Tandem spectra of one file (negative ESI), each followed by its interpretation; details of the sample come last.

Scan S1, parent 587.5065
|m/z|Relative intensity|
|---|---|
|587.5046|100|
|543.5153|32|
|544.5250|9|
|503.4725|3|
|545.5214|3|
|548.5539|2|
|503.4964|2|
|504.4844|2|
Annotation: Likely formula C38H68O4 ([M-H]-, ion C38H67O4-). This scan alone may not settle the call. RT = 395 s Collision energy 20.
Peak formulas, by exact mass: 543.5153: C37H67O2- loss of CO2 | 587.5046: C38H67O4- precursor

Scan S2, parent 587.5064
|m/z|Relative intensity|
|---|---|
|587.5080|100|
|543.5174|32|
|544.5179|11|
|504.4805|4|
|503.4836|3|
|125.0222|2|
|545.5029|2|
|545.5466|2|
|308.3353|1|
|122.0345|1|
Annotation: Likely formula C38H68O4 ([M-H]-, ion C38H67O4-). This scan alone may not settle the call. RT = 395 s Collision energy 20.
Peak formulas, by exact mass: 503.4836: C34H63O2- loss of C4H4O2 | 543.5174: C37H67O2- loss of CO2 | 587.5080: C38H67O4- precursor

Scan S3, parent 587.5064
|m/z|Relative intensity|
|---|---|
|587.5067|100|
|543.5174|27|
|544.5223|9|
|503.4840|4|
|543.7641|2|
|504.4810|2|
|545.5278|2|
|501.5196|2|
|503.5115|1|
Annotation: Likely formula C38H68O4 ([M-H]-, ion C38H67O4-). This scan alone may not settle the call. RT = 395 s Collision energy 20.
Peak formulas, by exact mass: 503.4840: C34H63O2- loss of C4H4O2 | 543.5174: C37H67O2- loss of CO2 | 587.5067: C38H67O4- precursor

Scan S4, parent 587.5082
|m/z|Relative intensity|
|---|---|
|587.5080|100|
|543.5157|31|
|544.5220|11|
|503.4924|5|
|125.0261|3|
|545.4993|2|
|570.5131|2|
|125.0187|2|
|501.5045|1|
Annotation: Likely formula C38H68O4 ([M-H]-, ion C38H67O4-). This scan alone may not settle the call. RT = 396 s Collision energy 20.
Peak formulas, by exact mass: 125.0261: C6H5O3- | 501.5045: C35H65O- loss of C3H2O3 | 543.5157: C37H67O2- loss of CO2 | 545.4993: C36H65O3- loss of C2H2O | 587.5080: C38H67O4- precursor

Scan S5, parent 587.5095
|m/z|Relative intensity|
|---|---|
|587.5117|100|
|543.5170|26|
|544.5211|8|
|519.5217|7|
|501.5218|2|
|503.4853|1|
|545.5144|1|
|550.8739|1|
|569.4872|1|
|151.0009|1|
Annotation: Likely formula C38H68O4 ([M-H]-, ion C38H67O4-). This scan alone may not settle the call. RT = 398 s Collision energy 20.
Peak formulas, by exact mass: 503.4853: C34H63O2- loss of C4H4O2 | 543.5170: C37H67O2- loss of CO2

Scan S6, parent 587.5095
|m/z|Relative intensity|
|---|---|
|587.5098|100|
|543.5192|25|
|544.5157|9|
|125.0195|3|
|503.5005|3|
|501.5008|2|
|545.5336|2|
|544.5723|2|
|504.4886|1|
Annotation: Likely formula C38H68O4 ([M-H]-, ion C38H67O4-). This scan alone may not settle the call. RT = 398 s Collision energy 20.
Peak formulas, by exact mass: 501.5008: C35H65O- loss of C3H2O3 | 543.5192: C37H67O2- loss of CO2 | 587.5098: C38H67O4- precursor

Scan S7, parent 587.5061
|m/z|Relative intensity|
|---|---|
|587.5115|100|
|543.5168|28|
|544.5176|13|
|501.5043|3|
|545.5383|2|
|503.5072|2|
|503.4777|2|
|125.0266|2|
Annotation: Likely formula C38H68O4 ([M-H]-, ion C38H67O4-). This scan alone may not settle the call. RT = 398 s Collision energy 20.
Peak formulas, by exact mass: 501.5043: C35H65O- loss of C3H2O3 | 503.4777: C34H63O2- loss of C4H4O2 | 543.5168: C37H67O2- loss of CO2 | 587.5115: C38H67O4- precursor

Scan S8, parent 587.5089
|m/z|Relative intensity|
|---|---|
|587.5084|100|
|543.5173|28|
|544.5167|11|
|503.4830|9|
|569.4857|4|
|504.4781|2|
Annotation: Likely formula C38H68O4 ([M-H]-, ion C38H67O4-). This scan alone may not settle the call. RT = 399 s Collision energy 20.
Peak formulas, by exact mass: 503.4830: C34H63O2- loss of C4H4O2 | 543.5173: C37H67O2- loss of CO2 | 587.5084: C38H67O4- precursor

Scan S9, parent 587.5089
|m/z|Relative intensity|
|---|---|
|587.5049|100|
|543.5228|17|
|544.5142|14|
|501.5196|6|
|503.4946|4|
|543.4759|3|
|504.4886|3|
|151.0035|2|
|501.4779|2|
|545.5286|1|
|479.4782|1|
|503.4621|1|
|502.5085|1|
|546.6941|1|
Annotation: Ion formula C38H67O4-; adduct and structure open. This scan alone may not settle the call. RT = 399 s Collision energy 20.

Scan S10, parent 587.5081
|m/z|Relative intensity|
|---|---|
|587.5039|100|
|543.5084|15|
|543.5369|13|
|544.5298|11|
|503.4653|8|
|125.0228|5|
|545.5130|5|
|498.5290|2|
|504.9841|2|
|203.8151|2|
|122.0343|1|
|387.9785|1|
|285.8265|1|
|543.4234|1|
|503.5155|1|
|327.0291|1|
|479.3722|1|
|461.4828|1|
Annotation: Ion formula C38H67O4-; adduct and structure open. This scan alone may not settle the call. RT = 399 s Collision energy 20.

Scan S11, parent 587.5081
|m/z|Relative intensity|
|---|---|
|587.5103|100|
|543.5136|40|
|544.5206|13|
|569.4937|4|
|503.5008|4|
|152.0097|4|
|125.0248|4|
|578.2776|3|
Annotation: Likely formula C38H68O4 ([M-H]-, ion C38H67O4-). This scan alone may not settle the call. RT = 399 s Collision energy 20.
Peak formulas, by exact mass: 125.0248: C6H5O3- | 543.5136: C37H67O2- loss of CO2 | 569.4937: C38H65O3- loss of H2O | 587.5103: C38H67O4- precursor

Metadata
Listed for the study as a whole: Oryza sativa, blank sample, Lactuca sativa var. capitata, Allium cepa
Instrument: Waters Xevo G2 Q-Tof
Run details: organism: Allium chinense; tissue: bulb
Dataset: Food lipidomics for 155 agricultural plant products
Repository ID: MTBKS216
